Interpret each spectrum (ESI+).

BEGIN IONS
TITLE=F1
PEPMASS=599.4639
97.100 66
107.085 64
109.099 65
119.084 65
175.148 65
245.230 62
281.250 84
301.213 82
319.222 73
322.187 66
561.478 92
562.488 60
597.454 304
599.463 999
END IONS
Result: Best ion formula, uncertain: C36H64NaO5+. Another ion of the same compound would help confirm this. Elutes at 10.0 min.

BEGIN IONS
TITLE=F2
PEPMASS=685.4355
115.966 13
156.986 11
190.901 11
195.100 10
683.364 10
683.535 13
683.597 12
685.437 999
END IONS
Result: Ion formula C42H63NaO4P+; adduct and structure open. Another ion of the same compound would help confirm this. Elutes at 11.6 min.

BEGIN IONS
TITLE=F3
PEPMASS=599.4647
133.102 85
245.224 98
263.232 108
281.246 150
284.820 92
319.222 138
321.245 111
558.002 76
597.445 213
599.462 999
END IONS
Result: Best ion formula, uncertain: C36H64NaO5+. Another ion of the same compound would help confirm this. Elutes at 10.1 min.

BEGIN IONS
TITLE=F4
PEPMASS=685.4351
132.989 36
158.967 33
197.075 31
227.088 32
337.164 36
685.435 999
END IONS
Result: Best ion formula, uncertain: C42H63NaO4P+. Another ion of the same compound would help confirm this. Elutes at 11.6 min.

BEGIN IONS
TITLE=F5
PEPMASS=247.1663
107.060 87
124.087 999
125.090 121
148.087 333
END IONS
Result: Best ion formula, uncertain: C12H19N6+. Elutes at 9.9 min.
Annotated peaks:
- 148.087 = C8H10N3+ (loss of C4H9N3)
- 124.087 = C6H10N3+
- 107.060 = C6H7N2+

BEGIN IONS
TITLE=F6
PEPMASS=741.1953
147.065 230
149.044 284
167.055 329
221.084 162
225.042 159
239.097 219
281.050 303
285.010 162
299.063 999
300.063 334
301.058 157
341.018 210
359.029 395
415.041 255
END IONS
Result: By mass alone: 149.044 C5H9O5+, 147.065 C6H11O4+. Elutes at 10.5 min.

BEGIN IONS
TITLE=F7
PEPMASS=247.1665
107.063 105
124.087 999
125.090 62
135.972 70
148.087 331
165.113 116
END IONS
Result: Best ion formula, uncertain: C12H19N6+. Elutes at 11.3 min.
Annotated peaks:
- 165.113 = C8H13N4+ (loss of C4H6N2)
- 148.087 = C8H10N3+ (loss of C4H9N3)
- 124.087 = C6H10N3+

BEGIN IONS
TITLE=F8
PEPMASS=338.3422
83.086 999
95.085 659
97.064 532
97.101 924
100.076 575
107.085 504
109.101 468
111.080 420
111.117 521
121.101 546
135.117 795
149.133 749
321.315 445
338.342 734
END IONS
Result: Ion C22H44NO+, likely [M+H]+ of C22H43NO; structure open. Elutes at 10.2 min.
Annotated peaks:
- 338.342 = precursor
- 321.315 = C22H41O+ (loss of NH3)
- 149.133 = C11H17+
- 135.117 = C10H15+
- 121.101 = C9H13+
- 111.117 = C8H15+
- 111.080 = C7H11O+
- 109.101 = C8H13+
- 107.085 = C8H11+
- 100.076 = C5H10NO+
- 97.101 = C7H13+
- 97.064 = C6H9O+
- 95.085 = C7H11+
- 83.086 = C6H11+

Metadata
Organism or sample type: Homo sapiens
MS platform: maXis
Material: blood plasma
Extract: ethanol-water (9:1)
Clinical group: depression
Method: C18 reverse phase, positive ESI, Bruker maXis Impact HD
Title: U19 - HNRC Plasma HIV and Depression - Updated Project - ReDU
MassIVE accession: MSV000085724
